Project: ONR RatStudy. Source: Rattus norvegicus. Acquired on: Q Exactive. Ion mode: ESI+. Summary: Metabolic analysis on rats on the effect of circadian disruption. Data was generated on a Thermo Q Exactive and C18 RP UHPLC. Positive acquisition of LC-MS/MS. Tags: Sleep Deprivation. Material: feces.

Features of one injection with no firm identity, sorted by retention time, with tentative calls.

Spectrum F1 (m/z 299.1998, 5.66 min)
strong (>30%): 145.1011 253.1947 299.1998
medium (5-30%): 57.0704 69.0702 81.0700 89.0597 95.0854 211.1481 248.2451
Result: Tentative composition C20H27O2+. (p = 0.89).
Assigned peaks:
  299.1998: C20H27O2+ (precursor)
  253.1947: C19H25+ loss of CH2O2
  211.1481: C16H19+ loss of C4H8O2
  145.1011: C11H13+
  95.0854: C7H11+
  81.0700: C6H9+
  69.0702: C5H9+
  57.0704: C4H9+

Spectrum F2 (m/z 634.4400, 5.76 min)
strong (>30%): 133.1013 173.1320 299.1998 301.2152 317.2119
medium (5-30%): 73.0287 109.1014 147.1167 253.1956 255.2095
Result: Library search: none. Formula: undetermined. Fragments with one fitting formula: 173.1320 C13H17+, 147.1167 C11H15+, 109.1014 C8H13+, 73.0287 C3H5O2+.

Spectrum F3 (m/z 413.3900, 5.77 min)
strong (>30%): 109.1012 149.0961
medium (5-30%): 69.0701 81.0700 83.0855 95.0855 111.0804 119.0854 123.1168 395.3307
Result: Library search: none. Formula: undetermined. Fragments with one fitting formula: 123.1168 C9H15+, 119.0854 C9H11+, 109.1012 C8H13+, 95.0855 C7H11+, 83.0855 C6H11+, 81.0700 C6H9+, 69.0701 C5H9+.

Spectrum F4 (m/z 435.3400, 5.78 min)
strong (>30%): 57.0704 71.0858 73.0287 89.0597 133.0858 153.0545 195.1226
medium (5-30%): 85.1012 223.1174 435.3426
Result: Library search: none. Formula: undetermined. Fragments with one fitting formula: 89.0597 C4H9O2+, 85.1012 C6H13+, 73.0287 C3H5O2+, 71.0858 C5H11+, 57.0704 C4H9+.

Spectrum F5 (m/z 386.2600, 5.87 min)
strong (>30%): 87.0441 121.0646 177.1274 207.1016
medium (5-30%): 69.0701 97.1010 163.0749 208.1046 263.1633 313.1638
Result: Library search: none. Formula: undetermined. Fragments with one fitting formula: 97.1010 C7H13+, 87.0441 C4H7O2+, 69.0701 C5H9+.

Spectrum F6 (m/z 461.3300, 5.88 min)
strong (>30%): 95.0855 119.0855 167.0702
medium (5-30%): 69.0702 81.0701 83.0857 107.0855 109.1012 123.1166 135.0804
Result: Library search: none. Tentative formulas, best first: C25H49O5S+ 0.12. Fragments with one fitting formula: 123.1166 C9H15+, 119.0855 C9H11+, 109.1012 C8H13+, 107.0855 C8H11+, 95.0855 C7H11+, 83.0857 C6H11+, 81.0701 C6H9+, 69.0702 C5H9+.

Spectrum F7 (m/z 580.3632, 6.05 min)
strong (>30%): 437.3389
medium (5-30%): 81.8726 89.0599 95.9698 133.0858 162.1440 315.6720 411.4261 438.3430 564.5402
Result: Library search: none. Tentative formulas, best first: C28H55NO9P+ 0.08. Fragments with one fitting formula: 89.0599 C4H9O2+.
